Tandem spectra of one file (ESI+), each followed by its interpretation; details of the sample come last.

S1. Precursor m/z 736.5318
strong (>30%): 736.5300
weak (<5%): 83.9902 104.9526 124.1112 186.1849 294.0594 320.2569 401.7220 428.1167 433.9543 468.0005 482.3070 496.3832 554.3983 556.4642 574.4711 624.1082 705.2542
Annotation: Fragments with one fitting formula: 124.1112 C8H14N+. No formula scored well. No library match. Observed at 699 s.

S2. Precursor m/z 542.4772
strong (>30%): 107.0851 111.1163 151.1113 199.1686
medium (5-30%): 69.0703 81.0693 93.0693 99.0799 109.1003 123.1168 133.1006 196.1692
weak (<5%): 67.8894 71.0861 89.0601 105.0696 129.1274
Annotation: Formula candidates: C32H64NO5+, score 0.89. Top candidate: [M+NH4]+ of C32H60O5. Assuming C32H64NO5+: main product ions: 199.1686 C12H23O2+, 196.1692 C12H22NO+, 151.1113 C10H15O+, 133.1006 C10H13+, 129.1274 C8H17O+, 123.1168 C9H15+, 111.1163 C8H15+, 109.1003 C8H13+, 107.0851 C8H11+, 99.0799 C6H11O+, 93.0693 C7H9+, 81.0693 C6H9+, 71.0861 C5H11+, 69.0703 C5H9+. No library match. Observed at 704 s.

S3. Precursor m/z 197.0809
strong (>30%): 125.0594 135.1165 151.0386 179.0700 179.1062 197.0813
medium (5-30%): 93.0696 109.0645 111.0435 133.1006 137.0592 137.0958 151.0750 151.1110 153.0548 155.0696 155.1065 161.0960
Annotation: Ion C10H13O4+, likely [M+H]+ of C10H12O4; structure open. Observed at 895 s.
Candidates for C10H12O4 [M+H]+, with the chance of each: 0.18 beta-Hydroxypropiovanillone, COc1cc(C(=O)CCO)ccc1O; 0.04 2,4'-dihydroxy-3'-methoxypropiophenone, COc1cc(C(=O)C(C)O)ccc1O; 0.78 not listed
Peak assignments: 93.0696 C7H9+; 109.0645 C7H9O+; 111.0435 C6H7O2+; 125.0594 C7H9O2+; 137.0592 C8H9O2+; 151.0386 C8H7O3+; 151.0750 C9H11O2+; 153.0548 C8H9O3+; 155.0696 C8H11O3+; 179.0700 C10H11O3+; 197.0813 C10H13O4+ precursor

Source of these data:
Source given for the study: environmental samples
Instrument: LTQ Orbitrap Elite
Sample metadata: method: LC-MS/MS positive mode, LTQ Orbitrap Elite; latitude and longitude as deposited: 32.63 N, 117.14 W; setting: coastal air; material: aerosol
Study: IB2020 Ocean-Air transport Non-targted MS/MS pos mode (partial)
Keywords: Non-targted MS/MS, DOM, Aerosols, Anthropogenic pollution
